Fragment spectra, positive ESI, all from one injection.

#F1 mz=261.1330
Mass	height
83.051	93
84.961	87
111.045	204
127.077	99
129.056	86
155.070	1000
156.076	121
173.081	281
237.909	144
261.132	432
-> Reads as magnesium adduct ion (MgC12H19N3O2+). Estimated probability 0.65. RT 0.2 min.

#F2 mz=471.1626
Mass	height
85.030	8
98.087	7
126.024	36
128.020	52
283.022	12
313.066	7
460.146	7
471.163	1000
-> Ion formula probably C20H32KO10+. Another ion of the same compound would help confirm this. RT 0.3 min.

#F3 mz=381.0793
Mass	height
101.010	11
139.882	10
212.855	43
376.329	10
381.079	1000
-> Likely inorganic or metal-containing ion. This scan alone may not settle the call. Estimated probability 0.75. RT 0.3 min.

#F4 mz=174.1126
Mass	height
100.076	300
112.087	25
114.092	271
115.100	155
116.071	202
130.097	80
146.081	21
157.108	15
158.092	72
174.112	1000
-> Fragments: 146.081 C6H12NO3+, 116.071 C5H10NO2+, 114.092 C6H12NO+, 100.076 C5H10NO+. Likely formula C8H15NO3 ([M+H]+, ion C8H16NO3+). Estimated probability 0.73. RT 0.3 min.
Ranked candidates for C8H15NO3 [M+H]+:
  CC(=O)CC(C)NC(C)C(=O)O 0.13
  something else 0.87

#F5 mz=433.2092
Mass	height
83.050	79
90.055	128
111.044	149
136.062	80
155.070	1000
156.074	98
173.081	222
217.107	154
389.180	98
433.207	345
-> Peaks explained: 389.180 C18H29O9+, 217.107 C10H17O5+, 173.081 C8H13O4+, 111.044 C6H7O2+. Tentatively 1,4,7,14,17,20-hexaoxacyclohexacosane-8,13,21,26-tetrone, O=C1CCCCC(=O)OCCOCCOC(=O)CCCCC(=O)OCCOCCO1 (C20H32O10, [M+H]+). Likely class: Carboxylic acids and derivatives. Estimated probability 0.64. RT 0.4 min.
Ranked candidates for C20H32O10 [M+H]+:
  1,4,7,14,17,20-hexaoxacyclohexacosane-8,13,21,26-tetrone, O=C1CCCCC(=O)OCCOCCOC(=O)CCCCC(=O)OCCOCCO1 0.64
  something else 0.36

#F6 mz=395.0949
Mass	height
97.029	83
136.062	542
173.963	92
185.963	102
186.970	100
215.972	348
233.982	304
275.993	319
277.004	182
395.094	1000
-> Fragments with one fitting formula: 97.029 C5H5O2+. RT 0.4 min.

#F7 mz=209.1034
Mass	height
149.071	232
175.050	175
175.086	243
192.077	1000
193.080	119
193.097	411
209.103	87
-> Likely formula C9H12N4O2 ([M+H]+, ion C9H13N4O2+). Estimated probability 0.72. RT 0.5 min.
Ranked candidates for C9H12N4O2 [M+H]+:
  [3-(carbamoylamino)-4-methylphenyl]urea, Cc1ccc(NC(N)=O)cc1NC(N)=O 0.41
  [3-(carbamoylamino)-2-methylphenyl]urea, Cc1c(NC(N)=O)cccc1NC(N)=O 0.03
  something else 0.56

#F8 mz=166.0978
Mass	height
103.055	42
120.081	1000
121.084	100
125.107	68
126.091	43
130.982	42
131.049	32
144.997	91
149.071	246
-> Fragments: 149.071 C8H9N2O+, 126.091 C7H12NO+. Likely formula C8H11N3O ([M+H]+, ion C8H12N3O+). RT 0.5 min.

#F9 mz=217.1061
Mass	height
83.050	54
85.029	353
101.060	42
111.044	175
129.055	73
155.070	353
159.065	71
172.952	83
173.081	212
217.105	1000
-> Ranked ion formulas (unconfirmed): C10H17O5+, score 0.77. If right, neutral C10H16O5, [M+H]+. Assuming C10H17O5+: fragments: 173.081 C8H13O4+, 85.029 C4H5O2+. RT 0.5 min.

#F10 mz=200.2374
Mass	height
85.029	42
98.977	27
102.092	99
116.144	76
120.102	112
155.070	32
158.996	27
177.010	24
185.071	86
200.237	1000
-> Ion formula probably C13H30N+. RT 0.5 min.

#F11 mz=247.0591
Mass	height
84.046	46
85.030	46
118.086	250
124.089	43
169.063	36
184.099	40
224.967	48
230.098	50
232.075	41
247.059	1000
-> Fragments with one fitting formula: 118.086 C5H12NO2+, 84.046 C4H6NO+. Possible markers: 84.046 (glutamate or glutamine fragment). RT 0.5 min.

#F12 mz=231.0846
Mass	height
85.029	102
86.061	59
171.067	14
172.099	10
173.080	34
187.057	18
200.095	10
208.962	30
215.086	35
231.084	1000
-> Likely formula C9H12N4O2 ([M+Na]+, ion C9H12N4NaO2+). This scan alone may not settle the call. Estimated probability 0.73. RT 0.6 min.

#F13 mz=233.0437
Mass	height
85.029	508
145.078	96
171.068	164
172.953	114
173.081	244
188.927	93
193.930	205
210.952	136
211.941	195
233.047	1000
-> Fragments with one fitting formula: 85.029 C4H5O2+. RT 0.6 min.

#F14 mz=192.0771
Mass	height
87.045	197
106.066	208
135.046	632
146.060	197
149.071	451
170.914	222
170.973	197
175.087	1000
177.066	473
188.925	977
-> Peaks explained: 149.071 C8H9N2O+, 106.066 C7H8N+, 87.045 C4H7O2+. Likely formula C9H9N3O2 ([M+H]+, ion C9H10N3O2+). Much of the strong signal is not assigned to this ion. RT 0.6 min.

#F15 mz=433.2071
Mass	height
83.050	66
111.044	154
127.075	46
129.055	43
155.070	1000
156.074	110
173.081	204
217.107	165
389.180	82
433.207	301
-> Peaks explained: 217.107 C10H17O5+, 173.081 C8H13O4+, 111.044 C6H7O2+. Tentatively 1,4,7,14,17,20-hexaoxacyclohexacosane-8,13,21,26-tetrone, O=C1CCCCC(=O)OCCOCCOC(=O)CCCCC(=O)OCCOCCO1 (C20H32O10, [M+H]+). Likely class: Carboxylic acids and derivatives. Estimated probability 0.67. RT 0.6 min.
Ranked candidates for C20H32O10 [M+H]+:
  1,4,7,14,17,20-hexaoxacyclohexacosane-8,13,21,26-tetrone, O=C1CCCCC(=O)OCCOCCOC(=O)CCCCC(=O)OCCOCCO1 0.67
  something else 0.33

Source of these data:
Organism or sample type: Homo sapiens
Mass spectrometer: Q Exactive
Preparation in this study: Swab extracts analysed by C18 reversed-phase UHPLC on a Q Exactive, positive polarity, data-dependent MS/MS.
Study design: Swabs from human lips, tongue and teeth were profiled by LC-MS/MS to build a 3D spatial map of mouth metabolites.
Material: mouth swab
Method: C18 RP-UHPLC, Q Exactive, positive mode
Data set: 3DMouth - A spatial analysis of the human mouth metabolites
